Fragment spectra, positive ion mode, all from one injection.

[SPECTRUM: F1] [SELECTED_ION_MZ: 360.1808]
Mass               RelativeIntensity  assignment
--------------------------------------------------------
267.049            47
245.068            65
197.010            43
164.077            134
163.074            999                C10H11O2+
149.057            63                 C9H9O2+
106.037            63
105.034            907                C7H5O+
$$$$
Tentatively Di(propylene glycol) dibenzoate, CC(COCC(C)OC(=O)c1ccccc1)OC(=O)c1ccccc1 (C20H22O5, [M+NH4]+). Likely class: Benzene and substituted derivatives. RT = 1.2 min.
Candidates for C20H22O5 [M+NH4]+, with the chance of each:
Di(propylene glycol) dibenzoate, CC(COCC(C)OC(=O)c1ccccc1)OC(=O)c1ccccc1 (62%)
2-(2-benzoyloxypropoxy)propyl benzoate, CC(COC(=O)c1ccccc1)OCC(C)OC(=O)c1ccccc1 (14%)
2-(1-benzoyloxypropan-2-yloxy)propyl benzoate, CC(COC(=O)c1ccccc1)OC(C)COC(=O)c1ccccc1 (6%)
3-(3-benzoyloxypropoxy)propyl benzoate, O=C(OCCCOCCCOC(=O)c1ccccc1)c1ccccc1 (4%)
something else (14%)

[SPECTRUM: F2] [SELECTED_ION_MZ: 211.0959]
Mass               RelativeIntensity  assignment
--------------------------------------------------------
197.010            39
169.015            33
151.075            34
150.061            64
149.059            513                C9H9O2+
121.099            44                 C9H13+
109.066            32
106.036            68
105.070            53                 C8H9+
105.034            999                C7H5O+ benzoyl
96.041             40
95.050             102                C6H7O+
84.961             42
77.039             78                 C6H5+ phenyl
$$$$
[M+H]+ of C11H14O4, probably 2-(2-Hydroxyethoxy)ethyl benzoate, O=C(OCCOCCO)c1ccccc1. RT = 1.3 min.
Candidates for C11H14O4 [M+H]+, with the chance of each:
2-(2-Hydroxyethoxy)ethyl benzoate, O=C(OCCOCCO)c1ccccc1 (74%)
something else (26%)

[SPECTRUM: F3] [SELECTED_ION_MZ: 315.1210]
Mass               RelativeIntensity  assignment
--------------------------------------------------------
216.122            11
159.064            12
150.062            109
149.059            999                C9H9O2+
106.036            28
105.033            387                C7H5O+ benzoyl
95.049             11
$$$$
[M+H]+ of C18H18O5, probably Diethylene glycol dibenzoate, O=C(OCCOCCOC(=O)c1ccccc1)c1ccccc1. A better scan would help confirm this. RT = 1.7 min.
Candidates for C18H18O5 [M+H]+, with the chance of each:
Diethylene glycol dibenzoate, O=C(OCCOCCOC(=O)c1ccccc1)c1ccccc1 (78%)
something else (22%)

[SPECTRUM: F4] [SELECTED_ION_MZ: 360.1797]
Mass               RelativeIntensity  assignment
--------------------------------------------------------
243.026            47
235.097            47                 C13H15O4+
197.011            56
181.049            168                C9H9O4+
164.075            59
163.075            999                C10H11O2+
149.062            49
105.033            782                C7H5O+
$$$$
Tentatively Di(propylene glycol) dibenzoate, CC(COCC(C)OC(=O)c1ccccc1)OC(=O)c1ccccc1 (C20H22O5, [M+NH4]+). RT = 1.7 min.
Candidates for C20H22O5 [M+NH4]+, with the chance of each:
Di(propylene glycol) dibenzoate, CC(COCC(C)OC(=O)c1ccccc1)OC(=O)c1ccccc1 (62%)
2-(2-benzoyloxypropoxy)propyl benzoate, CC(COC(=O)c1ccccc1)OCC(C)OC(=O)c1ccccc1 (14%)
2-(1-benzoyloxypropan-2-yloxy)propyl benzoate, CC(COC(=O)c1ccccc1)OC(C)COC(=O)c1ccccc1 (6%)
3-(3-benzoyloxypropoxy)propyl benzoate, O=C(OCCCOCCCOC(=O)c1ccccc1)c1ccccc1 (4%)
something else (14%)

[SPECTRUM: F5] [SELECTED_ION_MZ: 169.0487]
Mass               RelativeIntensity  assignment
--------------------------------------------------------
142.058            54
141.054            300                C7H9O3+
126.031            212
124.014            85
112.010            145
111.043            49                 C6H7O2+
111.007            999                C5H3O3+
109.067            48
84.961             82
68.999             116                C3HO2+
$$$$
Tentatively 2,6-Dimethoxyquinone, COC1=CC(=O)C=C(OC)C1=O (C8H8O4, [M+H]+). Likely class: Organooxygen compounds. RT = 1.7 min.
Candidates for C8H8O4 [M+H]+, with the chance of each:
2,6-Dimethoxyquinone, COC1=CC(=O)C=C(OC)C1=O (60%)
2,5-Dimethoxy-1,4-benzoquinone, COC1=CC(=O)C(OC)=CC1=O (14%)
4,5-dimethoxycyclohexa-3,5-diene-1,2-dione, COC1=CC(=O)C(=O)C=C1OC (5%)
3,5-dimethoxycyclohexa-3,5-diene-1,2-dione, COC1=CC(=O)C(=O)C(OC)=C1 (4%)
something else (17%)

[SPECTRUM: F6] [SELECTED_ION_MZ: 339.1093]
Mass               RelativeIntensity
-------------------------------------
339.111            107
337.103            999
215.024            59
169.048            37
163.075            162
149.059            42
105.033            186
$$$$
Tentatively Diethylene glycol dibenzoate, O=C(OCCOCCOC(=O)c1ccccc1)c1ccccc1 (C18H18O5, [M+Na]+). What was isolated is the M+2 isotope of that ion. RT = 1.7 min

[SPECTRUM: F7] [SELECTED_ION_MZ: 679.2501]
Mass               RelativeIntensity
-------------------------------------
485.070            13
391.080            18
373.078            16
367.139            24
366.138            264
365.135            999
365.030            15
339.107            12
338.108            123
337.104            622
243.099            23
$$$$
Candidate ion formulas, none certain: C29H43O18+, score 0.12. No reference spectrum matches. RT = 1.7 min

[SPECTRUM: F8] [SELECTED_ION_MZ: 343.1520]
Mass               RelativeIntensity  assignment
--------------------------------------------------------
235.045            56
217.039            56
215.024            38
197.016            41
164.078            106
163.075            955                C10H11O2+
149.058            30
106.038            51
105.033            999                C7H5O+
$$$$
Tentatively Di(propylene glycol) dibenzoate, CC(COCC(C)OC(=O)c1ccccc1)OC(=O)c1ccccc1 (C20H22O5, [M+H]+). RT = 1.9 min.
Candidates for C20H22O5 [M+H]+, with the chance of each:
Di(propylene glycol) dibenzoate, CC(COCC(C)OC(=O)c1ccccc1)OC(=O)c1ccccc1 (60%)
2-(2-benzoyloxypropoxy)propyl benzoate, CC(COC(=O)c1ccccc1)OCC(C)OC(=O)c1ccccc1 (11%)
3-(3-benzoyloxypropoxy)propyl benzoate, O=C(OCCCOCCCOC(=O)c1ccccc1)c1ccccc1 (10%)
2-(1-benzoyloxypropan-2-yloxy)propyl benzoate, CC(COC(=O)c1ccccc1)OC(C)COC(=O)c1ccccc1 (9%)
something else (10%)

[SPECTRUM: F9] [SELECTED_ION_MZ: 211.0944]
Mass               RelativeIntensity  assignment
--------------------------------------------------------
151.040            25
150.062            59
149.058            479                C9H9O2+
106.037            48
105.033            999                C7H5O+ benzoyl
97.029             25
95.050             101                C6H7O+
84.956             35
77.039             63                 C6H5+ phenyl
$$$$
[M+H]+ of C11H14O4, probably 2-(2-Hydroxyethoxy)ethyl benzoate, O=C(OCCOCCO)c1ccccc1. RT = 1.9 min.
Candidates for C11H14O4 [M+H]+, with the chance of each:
2-(2-Hydroxyethoxy)ethyl benzoate, O=C(OCCOCCO)c1ccccc1 (75%)
something else (25%)

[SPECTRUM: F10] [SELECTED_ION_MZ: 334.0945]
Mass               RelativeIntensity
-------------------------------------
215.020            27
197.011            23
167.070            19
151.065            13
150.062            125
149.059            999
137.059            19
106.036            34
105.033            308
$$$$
No formula scored well. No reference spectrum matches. RT = 2.0 min

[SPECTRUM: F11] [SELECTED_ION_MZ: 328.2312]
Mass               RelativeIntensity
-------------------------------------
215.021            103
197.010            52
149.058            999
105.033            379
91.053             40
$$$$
Candidate ion formulas, none certain: C21H30NO2+, score 0.28. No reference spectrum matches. RT = 2.0 min

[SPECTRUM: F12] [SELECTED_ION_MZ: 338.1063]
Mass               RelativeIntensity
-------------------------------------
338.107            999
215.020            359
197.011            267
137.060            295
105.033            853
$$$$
Tentatively Diethylene glycol dibenzoate, O=C(OCCOCCOC(=O)c1ccccc1)c1ccccc1 (C18H18O5, [M+Na]+). What was isolated is the M+1 isotope of that ion. RT = 2.0 min

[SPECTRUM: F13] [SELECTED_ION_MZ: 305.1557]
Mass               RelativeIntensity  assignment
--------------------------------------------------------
305.155            999                C12H26NaO7+ precursor
241.084            42
197.011            20
191.023            20
181.062            44
153.069            17
150.984            18
149.015            23
138.062            37
137.059            756                C8H9O2+
122.035            60
105.032            44
94.041             30
$$$$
[M+Na]+ of C12H26O7, probably Hexaethylene glycol, OCCOCCOCCOCCOCCOCCO. Another ion of the same compound would help confirm this. RT = 2.1 min

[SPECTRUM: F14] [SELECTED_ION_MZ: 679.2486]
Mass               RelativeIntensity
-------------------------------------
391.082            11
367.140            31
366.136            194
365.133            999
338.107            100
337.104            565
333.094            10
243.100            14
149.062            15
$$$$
Candidate ion formulas, none certain: C29H43O18+, score 0.26. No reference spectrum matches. RT = 2.3 min

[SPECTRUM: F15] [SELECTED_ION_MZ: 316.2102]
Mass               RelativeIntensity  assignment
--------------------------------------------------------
316.210            33                 C16H30NO5+ precursor
150.062            121
149.059            999                C9H9O2+
128.106            14
123.116            68                 C9H15+
115.038            17
106.036            25
105.033            385                C7H5O+
102.091            186                C5H12NO+
95.049             16
81.071             17
77.039             10
$$$$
C16H30NO5+; most likely C16H29NO5 as [M+H]+. No structure assigned. A better scan would help confirm this. RT = 2.4 min.
Candidates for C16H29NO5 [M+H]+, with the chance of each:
COC(=O)CCC(=O)OCCN1C(C)(C)CC(O)CC1(C)C (9%)
CC1(C)CC(OC(=O)CCCC(=O)O)CC(C)(C)N1CCO (in silico) (3%)
something else (88%)

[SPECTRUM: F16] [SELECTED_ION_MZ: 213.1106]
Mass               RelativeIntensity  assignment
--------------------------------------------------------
167.070            399                C9H11O3+
152.046            62
149.059            379                C9H9O2+
135.079            53                 C9H11O+
123.043            121                C7H7O2+
120.055            46
115.052            46                 C9H7+
107.049            189                C7H7O+
106.038            160
105.069            74                 C8H9+
105.034            999                C7H5O+
103.053            102                C8H7+
95.050             161                C6H7O+
91.055             90                 C7H7+
84.960             94
77.038             50                 C6H5+
$$$$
C11H17O4+; most likely C11H16O4 as [M+H]+. No structure assigned. RT = 2.5 min.
Candidates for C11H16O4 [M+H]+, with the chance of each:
4-(3-hydroxypropyl)-2,6-dimethoxyphenol, COc1cc(CCCO)cc(OC)c1O (11%)
2-[2-hydroxyethoxy(phenyl)methoxy]ethanol, OCCOC(OCCO)c1ccccc1 (4%)
something else (85%)

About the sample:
Organism: Homo sapiens
Acquired on: maXis
Study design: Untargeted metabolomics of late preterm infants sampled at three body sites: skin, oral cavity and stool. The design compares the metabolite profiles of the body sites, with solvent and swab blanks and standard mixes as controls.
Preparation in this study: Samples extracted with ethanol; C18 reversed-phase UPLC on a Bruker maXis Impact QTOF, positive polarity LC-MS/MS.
Clinical group: healthy late preterm infant
Material: oral cavity swab
Method: C18 RP-UPLC maXis Impact positive mode
